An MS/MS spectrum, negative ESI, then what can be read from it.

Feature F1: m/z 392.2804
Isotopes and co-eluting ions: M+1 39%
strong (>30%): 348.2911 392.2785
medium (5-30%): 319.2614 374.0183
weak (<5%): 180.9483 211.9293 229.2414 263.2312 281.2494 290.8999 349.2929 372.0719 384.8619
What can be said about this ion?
Tentative composition C23H38NO4-. RT = 1.9 min Energy setting: 20.
Assigned peaks: 348.2911 C22H38NO2- (loss of CO2); 392.2785 C23H38NO4- precursor

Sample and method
Source given for the study: Mesocricetus auratus
Mass spectrometer: Agilent 6545 QTOF
Preparation in this study: Right brain hemisphere snap-frozen, lipids extracted at CEMBIO; reversed-phase UHPLC (Poroshell 120 EC-C18) with Agilent 6545 QTOF-MS, positive and negative ESI, iterative MS/MS.
Sample metadata: chromatography: Reversed phase; Agilent InfinityLab Poroshell 120 EC-C18 (100 x 3mm,2.7um); material: Brain
Data set: Advanced Lipidomics Using UHPLC-ESI-QTOF-MS/MS Reveals Novel Lipids in Hibernating Syrian Hamsters
Accession: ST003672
